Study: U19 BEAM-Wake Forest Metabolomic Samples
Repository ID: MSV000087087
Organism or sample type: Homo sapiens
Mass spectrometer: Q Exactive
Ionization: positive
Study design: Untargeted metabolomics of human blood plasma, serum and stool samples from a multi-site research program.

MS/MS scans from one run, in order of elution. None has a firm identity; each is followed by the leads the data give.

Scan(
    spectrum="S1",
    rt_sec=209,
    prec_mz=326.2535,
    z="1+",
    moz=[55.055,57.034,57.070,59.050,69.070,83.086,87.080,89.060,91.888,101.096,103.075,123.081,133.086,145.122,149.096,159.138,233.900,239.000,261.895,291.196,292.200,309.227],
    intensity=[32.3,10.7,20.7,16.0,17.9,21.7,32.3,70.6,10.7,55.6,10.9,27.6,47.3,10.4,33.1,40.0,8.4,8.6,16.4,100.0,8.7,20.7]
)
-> Neutral losses: NH3 to 309.227. Ion C15H36NO6+, likely [M+NH4]+ of C15H32O6; structure open. Class: Organooxygen compounds.
Ranked candidates for C15H32O6 [M+NH4]+: 12% CCCCOCCOCCCOCCOCCOCCO (in silico) | 88% other

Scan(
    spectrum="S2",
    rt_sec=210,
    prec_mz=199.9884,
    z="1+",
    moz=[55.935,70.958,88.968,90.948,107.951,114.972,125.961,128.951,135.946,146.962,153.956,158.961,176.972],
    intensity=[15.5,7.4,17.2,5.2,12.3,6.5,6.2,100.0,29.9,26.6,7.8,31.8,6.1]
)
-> Reads as inorganic or metal-containing ion.

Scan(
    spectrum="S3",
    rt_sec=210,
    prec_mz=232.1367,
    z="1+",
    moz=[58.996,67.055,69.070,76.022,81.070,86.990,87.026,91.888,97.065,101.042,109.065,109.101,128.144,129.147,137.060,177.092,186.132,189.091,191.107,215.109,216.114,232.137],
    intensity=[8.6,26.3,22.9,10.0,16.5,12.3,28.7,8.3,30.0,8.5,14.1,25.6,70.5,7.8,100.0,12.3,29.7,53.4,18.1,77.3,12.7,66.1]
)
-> Neutral losses: NH3 to 215.109, CH2O2 to 186.132. Ion C11H22NO2S+, likely [M+H]+ of C11H21NO2S; structure open. Class: Carboxylic acids and derivatives.
Ranked candidates for C11H21NO2S [M+H]+: 48% 2-heptyl-1,3-thiazolidine-4-carboxylic acid, CCCCCCCC1NC(C(=O)O)CS1 | 52% other

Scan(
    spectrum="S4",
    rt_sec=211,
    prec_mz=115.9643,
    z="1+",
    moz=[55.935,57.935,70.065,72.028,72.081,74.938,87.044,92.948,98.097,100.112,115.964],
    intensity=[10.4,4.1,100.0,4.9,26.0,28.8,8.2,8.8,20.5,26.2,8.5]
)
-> No confident formula. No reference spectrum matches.

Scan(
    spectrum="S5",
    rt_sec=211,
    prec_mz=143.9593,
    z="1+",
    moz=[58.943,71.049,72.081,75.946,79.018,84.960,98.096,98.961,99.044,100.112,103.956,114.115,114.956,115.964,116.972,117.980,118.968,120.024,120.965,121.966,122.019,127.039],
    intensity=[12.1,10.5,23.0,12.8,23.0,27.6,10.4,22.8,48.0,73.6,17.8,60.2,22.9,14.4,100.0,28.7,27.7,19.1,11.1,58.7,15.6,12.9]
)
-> Neutral losses: CO to 115.964. No confident formula. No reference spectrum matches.

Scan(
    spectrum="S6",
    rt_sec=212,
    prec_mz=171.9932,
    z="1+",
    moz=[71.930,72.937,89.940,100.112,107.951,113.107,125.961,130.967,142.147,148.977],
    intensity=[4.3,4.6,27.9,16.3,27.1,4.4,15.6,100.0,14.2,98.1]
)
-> Reads as inorganic or metal-containing ion.

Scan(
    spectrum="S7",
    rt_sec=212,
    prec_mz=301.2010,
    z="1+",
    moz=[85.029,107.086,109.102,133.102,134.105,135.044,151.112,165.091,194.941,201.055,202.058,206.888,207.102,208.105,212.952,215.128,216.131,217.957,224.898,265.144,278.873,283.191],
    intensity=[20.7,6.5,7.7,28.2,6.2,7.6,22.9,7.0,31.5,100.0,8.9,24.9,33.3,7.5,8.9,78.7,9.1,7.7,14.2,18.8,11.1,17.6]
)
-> Neutral losses: H2O to 283.191. Ion formula probably C16H29O5+. A better scan would help confirm this. Much of the strong signal is not assigned to this ion.

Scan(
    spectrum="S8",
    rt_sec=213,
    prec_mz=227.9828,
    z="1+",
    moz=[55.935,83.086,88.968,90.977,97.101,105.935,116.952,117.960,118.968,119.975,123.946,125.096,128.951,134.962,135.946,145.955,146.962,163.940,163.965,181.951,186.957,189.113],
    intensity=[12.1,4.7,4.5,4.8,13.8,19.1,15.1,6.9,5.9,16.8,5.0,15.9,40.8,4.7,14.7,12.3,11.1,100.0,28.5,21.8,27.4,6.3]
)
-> Reads as iron adduct ion (FeC6H8N2O4+).
